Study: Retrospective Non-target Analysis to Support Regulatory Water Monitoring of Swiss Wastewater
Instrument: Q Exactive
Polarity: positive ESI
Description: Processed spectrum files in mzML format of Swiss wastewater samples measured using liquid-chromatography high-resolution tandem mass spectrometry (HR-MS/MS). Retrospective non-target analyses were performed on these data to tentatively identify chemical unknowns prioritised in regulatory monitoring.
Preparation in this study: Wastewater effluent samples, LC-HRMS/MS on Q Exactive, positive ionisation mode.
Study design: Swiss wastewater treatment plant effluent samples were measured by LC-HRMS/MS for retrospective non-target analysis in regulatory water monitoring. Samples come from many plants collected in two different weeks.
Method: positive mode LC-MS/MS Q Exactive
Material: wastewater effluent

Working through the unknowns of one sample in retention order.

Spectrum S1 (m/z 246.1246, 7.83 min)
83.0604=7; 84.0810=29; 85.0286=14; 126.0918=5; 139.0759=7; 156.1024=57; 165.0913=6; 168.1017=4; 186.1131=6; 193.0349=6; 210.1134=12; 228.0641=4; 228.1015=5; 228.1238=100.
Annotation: Small ions: 156.1024 C8H14NO2+, 139.0759 C8H11O2+, 126.0918 C7H12NO+, 85.0286 C4H5O2+, 84.0810 C5H10N+, 83.0604 C4H7N2+. Often a marker: 84.0810 (lysine or pipecolate immonium); isomers are possible.

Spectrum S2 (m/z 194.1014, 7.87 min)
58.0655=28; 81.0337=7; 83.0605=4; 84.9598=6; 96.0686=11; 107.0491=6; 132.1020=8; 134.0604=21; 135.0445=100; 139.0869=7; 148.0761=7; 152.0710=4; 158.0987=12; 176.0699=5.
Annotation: Small ions: 132.1020 C6H14NO2+, 58.0655 C3H8N+.

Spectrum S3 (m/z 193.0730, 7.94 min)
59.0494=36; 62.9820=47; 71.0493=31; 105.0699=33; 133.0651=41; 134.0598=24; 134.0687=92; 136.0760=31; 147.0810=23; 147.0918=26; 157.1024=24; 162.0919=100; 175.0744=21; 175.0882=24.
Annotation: Small ions: 136.0760 C8H10NO+, 71.0493 C4H7O+, 59.0494 C3H7O+. Often a marker: 136.0760 (tyrosine immonium); isomers are possible.

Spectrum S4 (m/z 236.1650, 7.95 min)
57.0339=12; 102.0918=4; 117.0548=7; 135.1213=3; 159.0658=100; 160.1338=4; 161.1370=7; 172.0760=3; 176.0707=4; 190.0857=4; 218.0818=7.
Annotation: Small ions: 57.0339 C3H5O+.

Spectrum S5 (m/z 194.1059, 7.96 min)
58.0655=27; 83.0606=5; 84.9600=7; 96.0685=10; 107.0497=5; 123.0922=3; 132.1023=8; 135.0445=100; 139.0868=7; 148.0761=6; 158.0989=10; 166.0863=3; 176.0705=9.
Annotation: Small ions: 139.0868 C7H11N2O+, 58.0655 C3H8N+.

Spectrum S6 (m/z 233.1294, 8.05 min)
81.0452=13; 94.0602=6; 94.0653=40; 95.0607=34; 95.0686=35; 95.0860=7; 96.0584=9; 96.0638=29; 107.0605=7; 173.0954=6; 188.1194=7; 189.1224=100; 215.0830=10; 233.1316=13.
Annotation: Small ions: 107.0605 C6H7N2+, 95.0860 C7H11+, 95.0607 C5H7N2+, 94.0653 C6H8N+, 81.0452 C4H5N2+.

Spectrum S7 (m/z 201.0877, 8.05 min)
81.0703=7 = C6H9+ loss of C2H4N2O4; 95.0860=8 = C7H11+ loss of CH2N2O4; 101.0603=5 = C5H9O2+ loss of C3H4N2O2; 111.0445=4 = C6H7O2+ loss of C2H6N2O2; 113.0603=5 = C6H9O2+ loss of C2H4N2O2; 114.0554=48 = C5H8NO2+ loss of C3H5NO2; 121.0764=100 = C7H9N2+ loss of CH4O4; 123.0812=9; 137.0967=8; 141.0551=9 = C7H9O3+ loss of CH4N2O; 151.0767=5; 157.0768=22; 165.0922=4; 186.0463=5.
Annotation: Tentative composition C8H13N2O4+. A better scan would help confirm this. Confidence 0.82.

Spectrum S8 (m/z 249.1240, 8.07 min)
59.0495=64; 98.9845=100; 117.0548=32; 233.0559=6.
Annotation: Small ions: 117.0548 C5H9O3+, 59.0495 C3H7O+.

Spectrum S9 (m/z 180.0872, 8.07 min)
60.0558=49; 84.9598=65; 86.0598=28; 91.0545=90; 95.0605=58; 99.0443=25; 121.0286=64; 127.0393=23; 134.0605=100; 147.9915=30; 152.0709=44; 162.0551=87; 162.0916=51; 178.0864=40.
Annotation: Small ions: 95.0605 C5H7N2+, 86.0598 C4H8NO+.

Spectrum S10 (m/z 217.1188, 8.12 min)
55.0546=8 = C4H7+ loss of C5H10N2O4; 83.0494=12 = C5H7O+ loss of C4H10N2O3; 89.0601=12 = C4H9O2+ loss of C5H8N2O2; 97.1015=5 = C7H13+ loss of C2H4N2O4; 101.0602=14 = C5H9O2+ loss of C4H8N2O2; 102.0916=6 = C5H12NO+ loss of C4H5NO3; 111.0444=70 = C6H7O2+ loss of C3H10N2O2; 125.0970=6 = C8H13O+ loss of CH4N2O3; 127.0760=5 = C7H11O2+ loss of C2H6N2O2; 129.0552=20 = C6H9O3+ loss of C3H8N2O; 155.0708=100 = C8H11O3+ loss of CH6N2O; 158.0817=5 = C7H12NO3+ loss of C2H5NO; 173.0815=72 = C8H13O4+ loss of CH4N2; 181.0505=6.
Annotation: Tentative composition C9H17N2O4+. A better scan would help confirm this. Confidence 0.81.

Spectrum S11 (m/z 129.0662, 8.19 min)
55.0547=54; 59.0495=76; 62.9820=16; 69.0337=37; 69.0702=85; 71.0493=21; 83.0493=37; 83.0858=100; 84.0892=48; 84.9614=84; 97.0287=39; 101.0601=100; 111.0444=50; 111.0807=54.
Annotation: Composition C5H9N2O2+; not identified further.

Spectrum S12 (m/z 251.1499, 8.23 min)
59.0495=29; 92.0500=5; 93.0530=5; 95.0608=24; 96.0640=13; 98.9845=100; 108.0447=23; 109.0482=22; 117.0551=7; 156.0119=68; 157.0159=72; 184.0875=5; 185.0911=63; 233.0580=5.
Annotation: Composition C11H23O6+; not identified further. A better scan would help confirm this. Much of the strong signal is not assigned to this ion.

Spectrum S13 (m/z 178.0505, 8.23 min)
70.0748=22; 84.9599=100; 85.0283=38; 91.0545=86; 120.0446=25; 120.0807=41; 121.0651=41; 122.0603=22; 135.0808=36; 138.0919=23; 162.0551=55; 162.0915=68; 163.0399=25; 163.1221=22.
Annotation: Small ions: 122.0603 C7H8NO+, 91.0545 C7H7+, 85.0283 C4H5O2+. Often a marker: 91.0545 (benzyl or tropylium); isomers are possible.

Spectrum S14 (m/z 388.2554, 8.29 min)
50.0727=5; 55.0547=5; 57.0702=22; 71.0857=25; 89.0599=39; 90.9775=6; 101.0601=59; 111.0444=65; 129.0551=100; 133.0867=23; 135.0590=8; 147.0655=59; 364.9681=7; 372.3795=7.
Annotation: Reads as magnesium adduct ion (MgC18H38NO6+). Confidence 0.58.

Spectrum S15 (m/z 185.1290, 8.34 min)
95.0857=21 = C7H11+ loss of C2H6N2O2; 97.0650=23 = C6H9O+ loss of C3H8N2O; 107.0861=31 = C8H11+ loss of CH6N2O2; 108.9614=26; 111.0444=100 = C6H7O2+ loss of C3H10N2; 121.0650=21 = C8H9O+ loss of CH8N2O; 121.1017=47; 123.0444=41; 125.0602=23 = C7H9O2+ loss of C2H8N2; 137.0605=45; 139.1120=23; 149.0600=54; 167.0538=44; 185.1286=34 = C9H17N2O2+ precursor.
Annotation: Tentative composition C9H17N2O2+. Confidence 0.89.

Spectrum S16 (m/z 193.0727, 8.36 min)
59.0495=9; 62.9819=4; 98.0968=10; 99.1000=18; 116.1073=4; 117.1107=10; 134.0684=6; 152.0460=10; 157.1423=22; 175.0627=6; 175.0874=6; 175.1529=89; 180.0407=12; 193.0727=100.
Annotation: Tentative composition C8H9N4O2+.

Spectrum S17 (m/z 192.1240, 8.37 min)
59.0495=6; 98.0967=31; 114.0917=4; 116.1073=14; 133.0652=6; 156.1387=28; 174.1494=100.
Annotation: Small ions: 116.1073 C6H14NO+, 98.0967 C6H12N+, 59.0495 C3H7O+.

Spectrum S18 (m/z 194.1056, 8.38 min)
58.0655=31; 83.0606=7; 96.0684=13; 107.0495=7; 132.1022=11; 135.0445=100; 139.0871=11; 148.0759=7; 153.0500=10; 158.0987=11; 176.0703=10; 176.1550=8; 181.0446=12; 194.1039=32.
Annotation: Small ions: 139.0871 C7H11N2O+, 83.0606 C4H7N2+, 58.0655 C3H8N+.

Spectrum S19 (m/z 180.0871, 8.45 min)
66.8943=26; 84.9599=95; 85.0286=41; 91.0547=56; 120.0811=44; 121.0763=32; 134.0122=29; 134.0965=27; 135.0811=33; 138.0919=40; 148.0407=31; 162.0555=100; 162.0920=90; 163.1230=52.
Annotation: Unassigned.

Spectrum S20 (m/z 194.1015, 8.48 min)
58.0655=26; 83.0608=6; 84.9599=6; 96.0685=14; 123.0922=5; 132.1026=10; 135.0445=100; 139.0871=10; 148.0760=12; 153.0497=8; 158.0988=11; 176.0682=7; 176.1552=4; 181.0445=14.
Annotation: Small ions: 132.1026 C6H14NO2+, 83.0608 C4H7N2+, 58.0655 C3H8N+.

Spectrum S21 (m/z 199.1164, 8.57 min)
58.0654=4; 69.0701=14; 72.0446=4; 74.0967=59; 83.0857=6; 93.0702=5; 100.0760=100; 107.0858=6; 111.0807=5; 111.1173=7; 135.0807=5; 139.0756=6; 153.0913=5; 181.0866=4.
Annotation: Small ions: 111.1173 C8H15+, 107.0858 C8H11+, 100.0760 C5H10NO+, 93.0702 C7H9+, 83.0857 C6H11+, 74.0967 C4H12N+, 69.0701 C5H9+.

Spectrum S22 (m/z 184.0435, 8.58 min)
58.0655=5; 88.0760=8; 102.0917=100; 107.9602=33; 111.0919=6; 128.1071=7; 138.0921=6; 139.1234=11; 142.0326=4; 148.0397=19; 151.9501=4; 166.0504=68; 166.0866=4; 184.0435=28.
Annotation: No annotation.

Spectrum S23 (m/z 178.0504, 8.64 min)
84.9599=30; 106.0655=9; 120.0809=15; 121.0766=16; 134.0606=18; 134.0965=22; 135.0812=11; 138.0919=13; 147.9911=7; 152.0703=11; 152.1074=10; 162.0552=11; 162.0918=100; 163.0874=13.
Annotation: Tentative composition C9H8NO3+. A better scan would help confirm this. Much of the strong signal is not assigned to this ion.

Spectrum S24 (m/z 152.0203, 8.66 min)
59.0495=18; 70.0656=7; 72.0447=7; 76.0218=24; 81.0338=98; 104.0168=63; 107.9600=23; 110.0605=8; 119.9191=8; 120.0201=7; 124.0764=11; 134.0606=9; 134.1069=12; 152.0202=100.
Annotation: Tentative composition C4H10NOS2+. A better scan would help confirm this.

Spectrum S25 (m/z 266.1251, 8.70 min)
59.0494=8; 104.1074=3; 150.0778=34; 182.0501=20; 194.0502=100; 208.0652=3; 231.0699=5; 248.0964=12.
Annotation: Tentative composition C11H16N5O3+. A better scan would help confirm this.

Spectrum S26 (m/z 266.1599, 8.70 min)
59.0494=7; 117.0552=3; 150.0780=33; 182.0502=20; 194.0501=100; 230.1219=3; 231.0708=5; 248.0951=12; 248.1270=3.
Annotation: Small ions: 150.0780 C6H8N5+, 59.0494 C3H7O+.

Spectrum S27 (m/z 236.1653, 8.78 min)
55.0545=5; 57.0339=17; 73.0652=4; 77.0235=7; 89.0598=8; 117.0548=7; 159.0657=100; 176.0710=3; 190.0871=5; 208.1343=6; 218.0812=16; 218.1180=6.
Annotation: Small ions: 89.0598 C4H9O2+, 57.0339 C3H5O+.

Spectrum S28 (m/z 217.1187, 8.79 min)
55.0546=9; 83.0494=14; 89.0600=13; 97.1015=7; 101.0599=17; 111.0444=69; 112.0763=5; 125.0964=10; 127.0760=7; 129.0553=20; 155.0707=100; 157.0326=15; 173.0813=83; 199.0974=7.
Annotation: Ranked ion formulas (unconfirmed): C9H17N2O4+ 0.79. If right, neutral C9H16N2O4, [M+H]+. If C9H17N2O4+: fragments: 173.0813 C8H13O4+, 155.0707 C8H11O3+, 129.0553 C6H9O3+, 127.0760 C7H11O2+, 125.0964 C8H13O+, 112.0763 C6H10NO+, 111.0444 C6H7O2+, 101.0599 C5H9O2+, 97.1015 C7H13+, 89.0600 C4H9O2+, 83.0494 C5H7O+, 55.0546 C4H7+.

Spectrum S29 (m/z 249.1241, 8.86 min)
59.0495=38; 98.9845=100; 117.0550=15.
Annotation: Small ions: 117.0550 C5H9O3+, 59.0495 C3H7O+.
